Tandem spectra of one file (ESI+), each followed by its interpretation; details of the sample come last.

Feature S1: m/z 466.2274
strong (>30%): 466.2271 [precursor]
medium (5-30%): 70.0642 [C4H8N+] 72.0815 [C4H10N+] 84.0440 [C4H6NO+] 84.0817 [C5H10N+] 85.0469 86.0956 [C5H12N+] 91.0567 102.0558 [C4H8NO2+] 110.0715 [C5H8N3+] 173.1271 338.1685 421.2053 [C18H30N4NaO6+ (loss of CH3NO)] 449.2032 [C19H30N4NaO7+ (loss of NH3)]
ID: Likely formula C19H33N5O7 ([M+Na]+, ion C19H33N5NaO7+). Another ion of the same compound would help confirm this. Elutes at 372 s.

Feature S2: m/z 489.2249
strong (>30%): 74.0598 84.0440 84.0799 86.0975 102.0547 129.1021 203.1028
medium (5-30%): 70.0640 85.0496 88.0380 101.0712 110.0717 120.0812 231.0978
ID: Small ions: 120.0812 C8H10N+, 102.0547 C4H8NO2+, 101.0712 C4H9N2O+, 84.0440 C4H6NO+, 74.0598 C3H8NO+. Elutes at 361 s.

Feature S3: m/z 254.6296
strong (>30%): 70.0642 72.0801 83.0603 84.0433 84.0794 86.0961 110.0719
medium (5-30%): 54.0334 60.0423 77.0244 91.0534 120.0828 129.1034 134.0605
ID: Small ions: 54.0334 C3H4N+. Elutes at 349 s.

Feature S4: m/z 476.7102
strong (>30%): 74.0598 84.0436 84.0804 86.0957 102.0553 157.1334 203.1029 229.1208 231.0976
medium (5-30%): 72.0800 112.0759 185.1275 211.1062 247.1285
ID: Small ions: 112.0759 C6H10NO+, 102.0553 C4H8NO2+, 86.0957 C5H12N+, 84.0804 C5H10N+, 74.0598 C3H8NO+. Elutes at 345 s.

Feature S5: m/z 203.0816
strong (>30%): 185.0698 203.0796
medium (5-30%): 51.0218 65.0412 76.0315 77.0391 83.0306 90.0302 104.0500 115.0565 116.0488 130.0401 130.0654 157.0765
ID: The ion is C11H11N2O2+. Possibly formed in the source. Elutes at 408 s.

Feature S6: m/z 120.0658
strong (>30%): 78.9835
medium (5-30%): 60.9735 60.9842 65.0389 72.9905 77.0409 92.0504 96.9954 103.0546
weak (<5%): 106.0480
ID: Tentative composition C4H10NO3+. Some main peaks are unassigned, so the spectrum may be mixed. Elutes at 359 s.

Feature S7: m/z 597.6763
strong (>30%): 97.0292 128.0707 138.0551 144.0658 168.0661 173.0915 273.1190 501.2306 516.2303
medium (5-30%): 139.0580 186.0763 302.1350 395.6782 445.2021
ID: Small ions: 173.0915 C7H13N2O3+, 168.0661 C8H10NO3+, 144.0658 C6H10NO3+, 138.0551 C7H8NO2+, 128.0707 C6H10NO2+, 97.0292 C5H5O2+. Elutes at 326 s.

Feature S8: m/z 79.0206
strong (>30%): 63.9971 79.0207 [precursor]
medium (5-30%): 48.9735 [HOS+ (loss of C2H6)] 61.0099 [C2H5S+ (loss of H2O)] 62.0185 62.9889
weak (<5%): 45.9864 46.9937
ID: [M+H]+ of C2H6OS, probably Dimethyl sulfoxide, C[S+](C)[O-]. Elutes at 418 s.
Structure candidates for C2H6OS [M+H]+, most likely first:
Dimethyl sulfoxide, C[S+](C)[O-], p=0.78
none of these, p=0.22

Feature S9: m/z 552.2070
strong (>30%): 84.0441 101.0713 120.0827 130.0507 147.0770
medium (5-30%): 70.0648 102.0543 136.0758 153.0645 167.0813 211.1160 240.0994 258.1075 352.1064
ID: Small ions: 136.0758 C8H10NO+, 130.0507 C5H8NO3+, 102.0543 C4H8NO2+, 101.0713 C4H9N2O+, 84.0441 C4H6NO+, 70.0648 C4H8N+. Elutes at 360 s.

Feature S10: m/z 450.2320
strong (>30%): 450.2322 [precursor]
medium (5-30%): 70.0651 [C4H8N+] 72.0815 [C4H10N+] 84.0467 84.0800 [C5H10N+] 86.0961 [C5H12N+] 102.0549 [C4H8NO2+] 129.1037 147.1136 322.1736 405.2095 [C18H30N4NaO5+ (loss of CH3NO)] 433.2067 [C19H30N4NaO6+ (loss of NH3)]
weak (<5%): 136.0758 [C8H10NO+] 266.1134 [C12H16N3O4+]
ID: Tentative composition C19H33N5NaO6+. Elutes at 377 s.

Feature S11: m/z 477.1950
strong (>30%): 477.1956 [precursor]
medium (5-30%): 70.0655 [C4H8N+] 84.0439 [C4H6NO+] 84.0802 [C5H10N+] 86.0950 110.0687 [C3H9N3Na+] 237.1213 [C10H18N2NaO3+] 238.1262 263.0649 [C10H12N2NaO5+] 378.1255 379.1357 [C17H24NaO8+ (loss of C3H6N4)] 433.1675
weak (<5%): 72.0806 [C4H10N+] 360.1182
ID: Likely formula C20H30N4O8 ([M+Na]+, ion C20H30N4NaO8+). Another ion of the same compound would help confirm this. Elutes at 419 s.

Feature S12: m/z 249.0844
strong (>30%): 84.0797 86.0960 [C5H12N+] 133.1064
medium (5-30%): 70.0651 [C4H8N+] 71.0341 72.0803 [C4H10N+] 83.0588 [C2H8N2Na+] 87.0992 110.0725 129.1032 [C6H13N2O+] 132.1031 156.0769 204.0778 249.0883
ID: [M+Na]+ of C10H14N2O4; a weak lead is Cyclo(Pro-Glu), O=C(O)CCC1NC(=O)C2CCCN2C1=O or something close to it. Likely class: Carboxylic acids and derivatives. Another ion of the same compound would help confirm this. Elutes at 331 s.

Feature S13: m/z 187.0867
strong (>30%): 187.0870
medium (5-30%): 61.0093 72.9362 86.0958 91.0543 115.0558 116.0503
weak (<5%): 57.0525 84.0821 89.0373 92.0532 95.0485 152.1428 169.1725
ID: Tentative composition C11H11N2O+. Elutes at 386 s.

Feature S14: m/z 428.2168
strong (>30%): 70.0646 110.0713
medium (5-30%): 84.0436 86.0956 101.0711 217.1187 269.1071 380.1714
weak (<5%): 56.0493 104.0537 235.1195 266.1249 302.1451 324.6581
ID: Small ions: 110.0713 C5H8N3+, 101.0711 C4H9N2O+, 70.0646 C4H8N+. Elutes at 399 s.

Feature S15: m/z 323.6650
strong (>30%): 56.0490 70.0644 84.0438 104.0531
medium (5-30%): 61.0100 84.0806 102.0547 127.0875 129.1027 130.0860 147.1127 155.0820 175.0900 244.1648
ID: Small ions: 102.0547 C4H8NO2+, 84.0806 C5H10N+, 84.0438 C4H6NO+, 70.0644 C4H8N+, 56.0490 C3H6N+. Elutes at 334 s.

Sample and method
Species: Pseudomonas aeruginosa
Acquired on: timsTOF Pro
Preparation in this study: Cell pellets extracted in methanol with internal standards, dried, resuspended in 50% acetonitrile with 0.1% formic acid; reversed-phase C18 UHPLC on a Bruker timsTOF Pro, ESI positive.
Sample: extract: methanol; material: bacterial cell pellet; time: grown to OD600 about 2; strain: isolate F1959; method: reversed-phase C18 LC-MS, ESI positive, timsTOF Pro; medium: LB medium
Data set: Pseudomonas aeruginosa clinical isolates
